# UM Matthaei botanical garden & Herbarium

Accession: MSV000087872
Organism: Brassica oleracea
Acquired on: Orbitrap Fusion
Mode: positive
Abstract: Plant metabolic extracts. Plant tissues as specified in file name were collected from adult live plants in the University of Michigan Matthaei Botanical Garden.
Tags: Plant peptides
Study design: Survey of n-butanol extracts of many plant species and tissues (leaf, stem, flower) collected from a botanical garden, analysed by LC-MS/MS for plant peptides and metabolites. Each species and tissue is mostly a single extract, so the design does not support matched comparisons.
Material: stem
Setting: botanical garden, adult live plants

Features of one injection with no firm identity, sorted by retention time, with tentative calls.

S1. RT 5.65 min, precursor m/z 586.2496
209.0808 (100, C11H13O4+), 205.0859 (27, C12H13O3+), 191.0704 (11, C11H11O3+), 187.0756 (13, C12H11O2+), 181.0859 (17, C10H13O3+), 177.0547 (13, C10H9O3+), 167.0703 (24, C9H11O3+), 163.0753 (75, C10H11O2+), 161.0596 (38, C10H9O2+), 131.0492 (57, C9H7O+)
-> [M+NH4]+ of C27H36O13; a weak lead is COc1cc(C=CCO)ccc1OC(CO)C(OC1OC(CO)C(O)C(O)C1O)c1cc(OC)c(O)c(OC)c1 or something close to it.
Ranked candidates for C27H36O13 [M+NH4]+: COc1cc(C=CCO)ccc1OC(CO)C(OC1OC(CO)C(O)C(O)C1O)c1cc(OC)c(O)c(OC)c1 (0.15); COc1cc(C=CCO)ccc1OC(CO)C(O)c1cc(OC)c(OC2OC(CO)C(O)C(O)C2O)c(OC)c1 (0.07); Guaiacylglycerol beta-sinapyl ether 7-O-glucoside, COc1cc(C(OC2OC(CO)C(O)C(O)C2O)C(CO)Oc2c(OC)cc(C=CCO)cc2OC)ccc1O (0.04); Citrusin B, COc1cc(C(O)C(CO)Oc2c(OC)cc(C=CCO)cc2OC)ccc1OC1OC(CO)C(O)C(O)C1O (0.03); other (0.71)

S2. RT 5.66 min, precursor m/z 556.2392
311.1277 (22), 205.0867 (12, C12H13O3+), 187.0755 (18, C12H11O2+), 179.0703 (43, C10H11O3+), 175.0751 (23, C11H11O2+), 163.0752 (73, C10H11O2+), 161.0597 (100, C10H9O2+), 151.0755 (23, C9H11O2+), 137.0597 (57, C8H9O2+), 131.0492 (74, C9H7O+)
-> [M+NH4]+ of C26H34O12; a weak lead is COc1cc(C(OC2OC(CO)C(O)C(O)C2O)C(CO)Oc2ccc(C=CCO)cc2OC)ccc1O or something close to it.
Ranked candidates for C26H34O12 [M+NH4]+: Citrusin A, COc1cc(C=CCO)ccc1OC(CO)C(O)c1ccc(OC2OC(CO)C(O)C(O)C2O)c(OC)c1 (0.30); COc1ccc(C(OC2OC(CO)C(O)C(O)C2O)C(CO)Oc2ccc(C=CCO)cc2OC)cc1O (0.13); COc1cc(C(OC2OC(CO)C(O)C(O)C2O)C(CO)Oc2ccc(C=CCO)cc2OC)ccc1O (0.11); COc1cc(C(O)C(CO)Oc2ccc(C=CCOC3OC(CO)C(O)C(O)C3O)cc2OC)ccc1O (0.07); COc1cc(C(O)C(COC2OC(CO)C(O)C(O)C2O)Oc2ccc(C=CCO)cc2OC)ccc1O (0.07); other (0.32)

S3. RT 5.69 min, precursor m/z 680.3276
294.1334 (100, C15H20NO5+), 277.1069 (23, C15H17O5+), 248.1281 (25, C14H18NO3+), 231.1013 (18, C14H15O3+), 97.0652 (7, C6H9O+)
-> Tentative composition C32H51NNaO13+. This ion alone may not settle the call.

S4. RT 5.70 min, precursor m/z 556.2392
311.1274 (51), 187.0753 (20, C12H11O2+), 179.0702 (100, C10H11O3+), 175.0755 (18, C11H11O2+), 165.0547 (21, C9H9O3+), 163.0753 (60, C10H11O2+), 161.0597 (96, C10H9O2+), 151.0753 (30, C9H11O2+), 137.0598 (55, C8H9O2+), 131.0492 (49, C9H7O+)
-> [M+NH4]+ of C26H34O12; a weak lead is COc1cc(C(OC2OC(CO)C(O)C(O)C2O)C(CO)Oc2ccc(C=CCO)cc2OC)ccc1O or something close to it.
Ranked candidates for C26H34O12 [M+NH4]+: Citrusin A, COc1cc(C=CCO)ccc1OC(CO)C(O)c1ccc(OC2OC(CO)C(O)C(O)C2O)c(OC)c1 (0.30); COc1ccc(C(OC2OC(CO)C(O)C(O)C2O)C(CO)Oc2ccc(C=CCO)cc2OC)cc1O (0.13); COc1cc(C(OC2OC(CO)C(O)C(O)C2O)C(CO)Oc2ccc(C=CCO)cc2OC)ccc1O (0.11); COc1cc(C(O)C(CO)Oc2ccc(C=CCOC3OC(CO)C(O)C(O)C3O)cc2OC)ccc1O (0.07); COc1cc(C(O)C(COC2OC(CO)C(O)C(O)C2O)Oc2ccc(C=CCO)cc2OC)ccc1O (0.07); other (0.32)

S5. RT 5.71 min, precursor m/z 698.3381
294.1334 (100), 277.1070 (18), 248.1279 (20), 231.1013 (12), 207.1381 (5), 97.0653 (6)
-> Formula candidates: C34H52NO14+ (score 0.57, explains 100%). Top candidate: [M+NH4]+ of C34H48O14. If C34H52NO14+: assigned ions: 294.1334 C15H20NO5+, 277.1070 C15H17O5+, 248.1279 C14H18NO3+, 231.1013 C14H15O3+, 207.1381 C13H19O2+, 97.0653 C6H9O+.

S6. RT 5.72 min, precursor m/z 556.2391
311.1278 (52), 187.0755 (25, C12H11O2+), 179.0702 (100, C10H11O3+), 175.0755 (19, C11H11O2+), 165.0547 (22, C9H9O3+), 163.0753 (64, C10H11O2+), 161.0597 (93, C10H9O2+), 151.0753 (31, C9H11O2+), 137.0598 (54, C8H9O2+), 131.0493 (51, C9H7O+)
-> [M+NH4]+ of C26H34O12; a weak lead is COc1cc(C(OC2OC(CO)C(O)C(O)C2O)C(CO)Oc2ccc(C=CCO)cc2OC)ccc1O or something close to it.
Ranked candidates for C26H34O12 [M+NH4]+: Citrusin A, COc1cc(C=CCO)ccc1OC(CO)C(O)c1ccc(OC2OC(CO)C(O)C(O)C2O)c(OC)c1 (0.30); COc1ccc(C(OC2OC(CO)C(O)C(O)C2O)C(CO)Oc2ccc(C=CCO)cc2OC)cc1O (0.13); COc1cc(C(OC2OC(CO)C(O)C(O)C2O)C(CO)Oc2ccc(C=CCO)cc2OC)ccc1O (0.11); COc1cc(C(O)C(CO)Oc2ccc(C=CCOC3OC(CO)C(O)C(O)C3O)cc2OC)ccc1O (0.07); COc1cc(C(O)C(COC2OC(CO)C(O)C(O)C2O)Oc2ccc(C=CCO)cc2OC)ccc1O (0.07); other (0.32)

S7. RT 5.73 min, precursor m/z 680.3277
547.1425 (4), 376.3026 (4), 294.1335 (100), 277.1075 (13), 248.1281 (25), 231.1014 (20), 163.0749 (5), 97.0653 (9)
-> Formula candidates: C34H50NO13+ (score 0.53, explains 74%). Top candidate: [M+NH4]+ of C34H46O13. If C34H50NO13+: peaks explained: 294.1335 C15H20NO5+, 277.1075 C15H17O5+, 248.1281 C14H18NO3+, 231.1014 C14H15O3+, 163.0749 C10H11O2+, 97.0653 C6H9O+.

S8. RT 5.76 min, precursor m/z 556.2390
311.1274 (23), 309.1120 (22), 187.0753 (17, C12H11O2+), 179.0700 (34, C10H11O3+), 175.0755 (28, C11H11O2+), 163.0753 (100, C10H11O2+), 161.0597 (49, C10H9O2+), 151.0753 (23, C9H11O2+), 137.0598 (61, C8H9O2+), 131.0491 (38, C9H7O+)
-> [M+NH4]+ of C26H34O12; a weak lead is COc1cc(C(OC2OC(CO)C(O)C(O)C2O)C(CO)Oc2ccc(C=CCO)cc2OC)ccc1O or something close to it.
Ranked candidates for C26H34O12 [M+NH4]+: Citrusin A, COc1cc(C=CCO)ccc1OC(CO)C(O)c1ccc(OC2OC(CO)C(O)C(O)C2O)c(OC)c1 (0.30); COc1ccc(C(OC2OC(CO)C(O)C(O)C2O)C(CO)Oc2ccc(C=CCO)cc2OC)cc1O (0.13); COc1cc(C(OC2OC(CO)C(O)C(O)C2O)C(CO)Oc2ccc(C=CCO)cc2OC)ccc1O (0.11); COc1cc(C(O)C(CO)Oc2ccc(C=CCOC3OC(CO)C(O)C(O)C3O)cc2OC)ccc1O (0.07); COc1cc(C(O)C(COC2OC(CO)C(O)C(O)C2O)Oc2ccc(C=CCO)cc2OC)ccc1O (0.07); other (0.32)

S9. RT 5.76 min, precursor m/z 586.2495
209.0808 (100, C11H13O4+), 193.0859 (6, C11H13O3+), 191.0703 (12, C11H11O3+), 181.0859 (17, C10H13O3+), 177.0547 (17, C10H9O3+), 161.0597 (6, C10H9O2+), 153.0912 (6, C9H13O2+), 149.0598 (13, C9H9O2+)
-> [M+NH4]+ of C27H36O13; a weak lead is Citrusin B, COc1cc(C(O)C(CO)Oc2c(OC)cc(C=CCO)cc2OC)ccc1OC1OC(CO)C(O)C(O)C1O or something close to it.
Ranked candidates for C27H36O13 [M+NH4]+: Citrusin B, COc1cc(C(O)C(CO)Oc2c(OC)cc(C=CCO)cc2OC)ccc1OC1OC(CO)C(O)C(O)C1O (0.30); Guaiacylglycerol beta-sinapyl ether 7-O-glucoside, COc1cc(C(OC2OC(CO)C(O)C(O)C2O)C(CO)Oc2c(OC)cc(C=CCO)cc2OC)ccc1O (0.11); COc1cc(C(O)C(CO)Oc2c(OC)cc(C=CCOC3OC(CO)C(O)C(O)C3O)cc2OC)ccc1O (0.03); other (0.56)

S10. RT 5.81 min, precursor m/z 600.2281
275.0915 (16, C15H15O5+), 257.0798 (7), 249.1120 (100, C14H17O4+), 129.0548 (4, C6H9O3+), 107.0494 (12, C7H7O+), 85.0290 (6, C4H5O2+)
-> Ion C27H38NO14+, likely [M+NH4]+ of C27H34O14; structure open. A better scan would help confirm this.

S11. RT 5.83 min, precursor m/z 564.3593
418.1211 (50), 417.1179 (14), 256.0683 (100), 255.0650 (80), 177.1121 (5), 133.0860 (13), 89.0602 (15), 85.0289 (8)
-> The ion is C24H54NO13+. A better scan would help confirm this.

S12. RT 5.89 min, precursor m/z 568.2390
371.1487 (14, C21H23O6+), 359.1486 (14, C20H23O6+), 353.1381 (10), 341.1381 (28, C20H21O5+), 309.1118 (10, C19H17O4+), 191.0702 (14, C11H11O3+), 187.0753 (11, C12H11O2+), 179.0702 (14, C10H11O3+), 175.0753 (24, C11H11O2+), 167.0702 (100, C9H11O3+)
-> [M+NH4]+ of C27H34O12; a weak lead is Scorzonoside, COc1cc(C2Oc3c(OC)cc(C=CCO)cc3C2CO)cc(OC)c1OC1OC(CO)C(O)C(O)C1O or something close to it. Class: 2-arylbenzofuran flavonoids.
Ranked candidates for C27H34O12 [M+NH4]+: Scorzonoside, COc1cc(C2Oc3c(OC)cc(C=CCO)cc3C2CO)cc(OC)c1OC1OC(CO)C(O)C(O)C1O (0.13); COc1cc(C2Oc3c(OC)cc(C=CCO)cc3C2COC2OC(CO)C(O)C(O)C2O)cc(OC)c1O (0.04); other (0.83)

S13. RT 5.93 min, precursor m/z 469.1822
451.1718 (31, C21H27N2O9+), 433.1598 (28, C21H25N2O8+), 415.1495 (22, C21H23N2O7+), 397.1394 (20, C21H21N2O6+), 349.1386 (13, C17H21N2O6+), 331.1293 (21, C17H19N2O5+), 325.1393 (87, C15H21N2O6+), 307.1288 (100, C15H19N2O5+), 289.1184 (19, C15H17N2O4+), 191.0815 (56, C10H11N2O2+)
-> Tentative composition C21H29N2O10+.

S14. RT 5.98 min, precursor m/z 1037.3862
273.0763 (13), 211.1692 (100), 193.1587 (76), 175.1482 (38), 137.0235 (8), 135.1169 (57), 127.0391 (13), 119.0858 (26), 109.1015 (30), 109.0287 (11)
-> By mass alone: 135.1169 C10H15+, 127.0391 C6H7O3+, 119.0858 C9H11+, 109.1015 C8H13+, 109.0287 C6H5O2+.

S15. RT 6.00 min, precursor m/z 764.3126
387.1433 (8, C21H23O7+), 369.1330 (12, C21H21O6+), 357.1330 (96, C20H21O6+), 351.1230 (8, C21H19O5+), 339.1227 (47, C20H19O5+), 325.1070 (71, C19H17O5+), 307.0964 (18, C19H15O4+), 247.0964 (13, C14H15O4+), 167.0702 (9, C9H11O3+), 153.0546 (100, C8H9O3+)
-> [M+NH4]+ of C37H46O16; a weak lead is COc1cc(C(O)C(CO)Oc2c(OC)cc(C3Oc4c(OC)cc(C=CCO)cc4C3COC3OC(CO)C(O)C(O)C3O)cc2OC)ccc1O or something close to it.
Ranked candidates for C37H46O16 [M+NH4]+: COc1cc(C(O)C(CO)Oc2c(OC)cc(C3Oc4c(OC)cc(C=CCO)cc4C3COC3OC(CO)C(O)C(O)C3O)cc2OC)ccc1O (0.13); COc1cc(C(O)C(CO)Oc2c(OC)cc(C3Oc4c(OC)cc(C=CCO)cc4C3CO)cc2OC)ccc1OC1OC(CO)C(O)C(O)C1O (in silico) (0.03); other (0.84)

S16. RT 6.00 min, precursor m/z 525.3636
327.2891 (45, C20H39O3+), 309.2789 (72), 291.2681 (100), 279.2680 (49, C19H35O+), 149.1326 (45, C11H17+), 137.1325 (36, C10H17+), 123.1170 (44, C9H15+), 109.1013 (36, C8H13+), 95.0860 (49, C7H11+), 85.0653 (99, C5H9O+)
-> Ion C26H53O10+, likely [M+H]+ of C26H52O10; structure open. A better scan would help confirm this.

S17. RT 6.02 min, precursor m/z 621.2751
231.0497 (15, C9H11O7+), 213.0393 (10, C9H9O6+), 211.1691 (100, C13H23O2+), 193.1587 (85, C13H21O+), 175.1481 (45, C13H19+), 135.1169 (68, C10H15+), 127.0391 (27, C6H7O3+), 119.0857 (30, C9H11+), 109.1014 (36, C8H13+), 109.0288 (13, C6H5O2+)
-> Ion C28H45O15+, likely [M+H]+ of C28H44O15; structure open.

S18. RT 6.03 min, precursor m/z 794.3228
369.1324 (13, C21H21O6+), 357.1330 (93, C20H21O6+), 351.1235 (13, C21H19O5+), 339.1229 (100, C20H19O5+), 325.1065 (52, C19H17O5+), 307.0961 (38, C19H15O4+), 209.0807 (73, C11H13O4+), 177.0546 (12, C10H9O3+), 167.0704 (17, C9H11O3+), 153.0546 (90, C8H9O3+)
-> [M+NH4]+ of C38H48O17; a weak lead is COc1cc(C(O)C(CO)Oc2c(OC)cc(C3OC(c4cc(OC)c(O)c(OC)c4)C4COCC34)cc2OC)ccc1OC1OC(CO)C(O)C(O)C1O or something close to it. Class: Lignan glycosides.

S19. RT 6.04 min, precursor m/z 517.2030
469.1570 (8), 338.1232 (27, C16H20NO7+), 307.1048 (56, C15H17NO6+•), 306.0959 (11), 242.0803 (7), 174.0549 (9, C10H8NO2+), 160.0759 (11, C10H10NO+), 146.0603 (10, C9H8NO+), 130.0652 (100, C9H8N+), 127.0391 (8, C6H7O3+)
-> [M+NH4]+ of C22H29NO12; a weak lead is O=C(O)Cc1cn(C2OC(CO)C(O)C(O)C2OC2OC(CO)C(O)C(O)C2O)c2ccccc12 or something close to it.

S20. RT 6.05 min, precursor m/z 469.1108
469.1102 (100, C22H22NaO10+ (precursor)), 340.0627 (2), 307.2627 (2), 307.0576 (24, C16H12NaO5+), 289.2516 (2), 211.0204 (3), 130.0653 (8), 109.1014 (2, C8H13+), 95.0860 (2, C7H11+), 85.0651 (2, C5H9O+)
-> Ion C22H22NaO10+, likely [M+Na]+ of C22H22O10; structure open.

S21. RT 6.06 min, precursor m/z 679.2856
679.2855 (88, C36H43N2O11+ (precursor)), 620.2484 (8, C34H38NO10+), 411.2125 (7, C20H31N2O7+), 337.1066 (7, C20H17O5+), 269.0805 (69, C16H13O4+), 249.1596 (41, C14H21N2O2+), 211.1694 (8, C13H23O2+), 207.1490 (100, C12H19N2O+), 193.1594 (7, C13H21O+), 148.1120 (10, C10H14N+)
-> Tentative composition C36H43N2O11+.

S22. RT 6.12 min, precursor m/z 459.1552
459.1548 (100, C26H23N2O6+ (precursor)), 441.1441 (1, C26H21N2O5+), 323.1389 (14, C19H19N2O3+), 312.0863 (10, C17H14NO5+), 309.1230 (1, C18H17N2O3+), 284.0911 (1, C16H14NO4+), 249.1112 (1), 176.0706 (5, C10H10NO2+), 167.0702 (1, C9H11O3+), 162.0552 (1, C9H8NO2+)
-> Tentative composition C26H23N2O6+.

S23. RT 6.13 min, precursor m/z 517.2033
469.1581 (7), 338.1232 (26, C16H20NO7+), 307.1048 (59, C15H17NO6+•), 306.0969 (11, C15H16NO6+), 242.0812 (7, C14H12NO3+), 174.0549 (10, C10H8NO2+), 160.0758 (13, C10H10NO+), 146.0602 (9, C9H8NO+), 130.0652 (100, C9H8N+), 85.0290 (8, C4H5O2+)
-> [M+NH4]+ of C22H29NO12; a weak lead is O=C(O)Cc1cn(C2OC(CO)C(O)C(O)C2OC2OC(CO)C(O)C(O)C2O)c2ccccc12 or something close to it.

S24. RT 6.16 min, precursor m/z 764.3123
387.1436 (55, C21H23O7+), 369.1332 (9, C21H21O6+), 355.1175 (15, C20H19O6+), 263.0914 (23, C14H15O5+), 191.0702 (100, C11H11O3+), 181.0496 (12, C9H9O4+), 179.0706 (6, C10H11O3+), 167.0700 (8, C9H11O3+), 151.0390 (47, C8H7O3+), 137.0598 (14, C8H9O2+)
-> [M+NH4]+ of C37H46O16; a weak lead is COc1cc(C2OC(c3cc(OC)c(OC(CO)C(O)c4ccc(OC5OC(CO)C(O)C(O)C5O)c(OC)c4)c(OC)c3)C3COCC23)ccc1O or something close to it.

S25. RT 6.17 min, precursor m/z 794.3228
387.1438 (23, C21H23O7+), 263.0915 (15, C14H15O5+), 209.0808 (100, C11H13O4+), 191.0702 (58, C11H11O3+), 181.0856 (15, C10H13O3+), 181.0495 (10, C9H9O4+), 177.0547 (13, C10H9O3+), 151.0390 (20, C8H7O3+), 149.0598 (10, C9H9O2+), 137.0595 (8, C8H9O2+)
-> [M+NH4]+ of C38H48O17; a weak lead is COc1cc(C(O)C(CO)Oc2c(OC)cc(C3OC(c4cc(OC)c(O)c(OC)c4)C4COCC34)cc2OC)ccc1OC1OC(CO)C(O)C(O)C1O or something close to it. Class: Lignan glycosides.

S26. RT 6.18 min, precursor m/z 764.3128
387.1434 (56, C21H23O7+), 369.1327 (10, C21H21O6+), 355.1173 (14, C20H19O6+), 263.0913 (21, C14H15O5+), 235.0965 (7, C13H15O4+), 191.0702 (100, C11H11O3+), 181.0493 (11, C9H9O4+), 167.0702 (7, C9H11O3+), 151.0390 (47, C8H7O3+), 137.0597 (15, C8H9O2+)
-> [M+NH4]+ of C37H46O16; a weak lead is COc1cc(C2OC(c3cc(OC)c(OC(CO)C(O)c4ccc(OC5OC(CO)C(O)C(O)C5O)c(OC)c4)c(OC)c3)C3COCC23)ccc1O or something close to it.

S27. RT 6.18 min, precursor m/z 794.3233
417.1517 (19, C32H19N+•), 387.1423 (20), 385.1278 (16, C21H21O7+), 263.0920 (33, C14H15O5+), 209.0808 (100, C11H13O4+), 191.0703 (87, C11H11O3+), 181.0854 (16, C10H13O3+), 181.0495 (31, C9H9O4+), 167.0696 (19, C9H11O3+), 151.0390 (24, C8H7O3+)
-> [M+NH4]+ of C38H48O17; a weak lead is COc1cc(C(O)C(CO)Oc2c(OC)cc(C3OC(c4cc(OC)c(O)c(OC)c4)C4COCC34)cc2OC)ccc1OC1OC(CO)C(O)C(O)C1O or something close to it. Class: Lignan glycosides.

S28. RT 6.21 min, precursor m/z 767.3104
767.3098 (100, C35H52NaO17+ (precursor)), 269.0808 (16, C16H13O4+), 211.1692 (10, C13H23O2+), 193.1593 (10, C13H21O+), 175.1478 (7, C13H19+), 147.0440 (5, C9H7O2+), 135.1169 (11, C10H15+), 127.0391 (3, C6H7O3+), 119.0856 (3, C9H11+), 109.1014 (6, C8H13+)
-> Tentative composition C35H52NaO17+. This ion alone may not settle the call.

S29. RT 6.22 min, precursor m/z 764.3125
387.1438 (63, C21H23O7+), 355.1176 (15, C20H19O6+), 340.1027 (10, C15H18NO8+), 322.0929 (13, C15H16NO7+), 263.0917 (31, C14H15O5+), 191.0702 (100, C11H11O3+), 181.0493 (13, C9H9O4+), 151.0390 (50, C8H7O3+), 145.0860 (13, C7H13O3+), 137.0595 (13, C8H9O2+)
-> [M+NH4]+ of C37H46O16; a weak lead is COc1cc(C2OC(c3cc(OC)c(OC(CO)C(O)c4ccc(OC5OC(CO)C(O)C(O)C5O)c(OC)c4)c(OC)c3)C3COCC23)ccc1O or something close to it.

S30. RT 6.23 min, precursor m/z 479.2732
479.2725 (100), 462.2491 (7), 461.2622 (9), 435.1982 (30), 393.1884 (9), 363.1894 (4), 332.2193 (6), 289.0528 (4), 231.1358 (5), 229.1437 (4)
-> Ion C23H40N2NaO7+, likely [M+Na]+ of C23H40N2O7; structure open.

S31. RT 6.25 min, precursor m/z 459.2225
211.1691 (100, C13H23O2+), 193.1587 (96, C13H21O+), 175.1481 (58, C13H19+), 135.1169 (93, C10H15+), 133.1014 (11, C10H13+), 127.0391 (8, C6H7O3+), 121.1014 (8, C9H13+), 119.0857 (36, C9H11+), 109.1015 (49, C8H13+), 95.0859 (8, C7H11+)
-> [M+H]+ of C22H34O10; a weak lead is CC1=CC(=O)CC(C)(C)C1CCC(C)OC1OC(COC(=O)CC(=O)O)C(O)C(O)C1O or something close to it.
Ranked candidates for C22H34O10 [M+H]+: CC1=CC(=O)CC(C)(C)C1CCC(C)OC1OC(COC(=O)CC(=O)O)C(O)C(O)C1O (0.70); other (0.30)

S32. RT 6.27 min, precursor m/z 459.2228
211.1692 (87, C13H23O2+), 193.1587 (100, C13H21O+), 175.1481 (64, C13H19+), 137.0961 (10, C9H13O+), 135.1169 (96, C10H15+), 133.1013 (14, C10H13+), 121.1014 (9, C9H13+), 119.0857 (38, C9H11+), 109.1014 (54, C8H13+), 95.0860 (11, C7H11+)
-> [M+H]+ of C22H34O10; a weak lead is CC1=CC(=O)CC(C)(C)C1CCC(C)OC1OC(COC(=O)CC(=O)O)C(O)C(O)C1O or something close to it. Class: Fatty Acyls.
Ranked candidates for C22H34O10 [M+H]+: CC1=CC(=O)CC(C)(C)C1CCC(C)OC1OC(COC(=O)CC(=O)O)C(O)C(O)C1O (0.70); other (0.30)

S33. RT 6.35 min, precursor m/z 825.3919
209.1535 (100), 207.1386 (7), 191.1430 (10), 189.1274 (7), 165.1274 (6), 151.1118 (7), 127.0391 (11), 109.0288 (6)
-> By mass alone: 165.1274 C11H17O+, 151.1118 C10H15O+, 127.0391 C6H7O3+, 109.0288 C6H5O2+.

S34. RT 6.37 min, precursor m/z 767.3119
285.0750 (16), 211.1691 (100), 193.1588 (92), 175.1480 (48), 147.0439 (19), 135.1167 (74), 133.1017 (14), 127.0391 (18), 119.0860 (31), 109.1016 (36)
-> By mass alone: 135.1167 C10H15+, 133.1017 C10H13+, 127.0391 C6H7O3+, 119.0860 C9H11+, 109.1016 C8H13+.
